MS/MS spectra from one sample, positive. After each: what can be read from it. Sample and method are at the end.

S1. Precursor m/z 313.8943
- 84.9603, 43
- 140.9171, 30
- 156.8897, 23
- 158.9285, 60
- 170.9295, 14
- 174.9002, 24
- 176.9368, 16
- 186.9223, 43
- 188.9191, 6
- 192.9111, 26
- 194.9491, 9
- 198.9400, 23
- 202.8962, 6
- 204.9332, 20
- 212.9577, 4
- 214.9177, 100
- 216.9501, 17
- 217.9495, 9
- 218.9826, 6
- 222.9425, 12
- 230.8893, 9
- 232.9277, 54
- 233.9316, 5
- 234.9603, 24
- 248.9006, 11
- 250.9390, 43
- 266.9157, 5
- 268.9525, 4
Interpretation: Likely inorganic or metal-containing ion. (p = 0.80). Eluted at 0.2 min.

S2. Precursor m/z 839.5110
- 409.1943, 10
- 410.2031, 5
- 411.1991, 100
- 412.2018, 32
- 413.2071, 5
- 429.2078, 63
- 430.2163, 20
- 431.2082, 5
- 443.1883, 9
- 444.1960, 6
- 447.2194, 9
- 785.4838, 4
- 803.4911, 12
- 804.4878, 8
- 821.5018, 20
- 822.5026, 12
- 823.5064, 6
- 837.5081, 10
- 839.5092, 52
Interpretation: Precursor loses H2O to 821.5018, 2 H2O to 803.4911. Eluted at 5.6 min.

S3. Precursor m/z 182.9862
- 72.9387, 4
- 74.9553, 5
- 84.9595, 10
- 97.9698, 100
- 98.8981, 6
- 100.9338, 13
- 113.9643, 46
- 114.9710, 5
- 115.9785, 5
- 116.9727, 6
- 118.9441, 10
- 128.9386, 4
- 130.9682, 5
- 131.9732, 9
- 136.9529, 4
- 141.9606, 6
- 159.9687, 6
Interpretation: Likely inorganic or metal-containing ion. (p = 0.80). Eluted at 1.9 min.

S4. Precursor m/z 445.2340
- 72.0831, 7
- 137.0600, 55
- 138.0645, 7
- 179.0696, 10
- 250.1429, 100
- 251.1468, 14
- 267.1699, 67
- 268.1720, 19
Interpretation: Ion formula C24H33N2O6+; adduct and structure open. Eluted at 3.7 min.

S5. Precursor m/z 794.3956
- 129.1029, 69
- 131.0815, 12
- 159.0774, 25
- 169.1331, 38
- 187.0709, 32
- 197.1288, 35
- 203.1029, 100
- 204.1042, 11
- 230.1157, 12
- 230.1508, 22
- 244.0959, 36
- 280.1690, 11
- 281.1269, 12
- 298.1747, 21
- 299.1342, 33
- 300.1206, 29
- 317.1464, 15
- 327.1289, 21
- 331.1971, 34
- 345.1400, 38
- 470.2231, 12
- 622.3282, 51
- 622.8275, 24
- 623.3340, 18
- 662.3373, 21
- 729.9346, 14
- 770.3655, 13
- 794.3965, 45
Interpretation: Low-mass fragments fit 159.0774 C6H11N2O3+, 131.0815 C5H11N2O2+, 129.1029 C6H13N2O+. Eluted at 2.7 min.

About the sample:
Sample origin: Acinonyx jubatus
Mass spectrometer: maXis
Time: day 12 of diet change
Health: healthy
Material: feces
Title: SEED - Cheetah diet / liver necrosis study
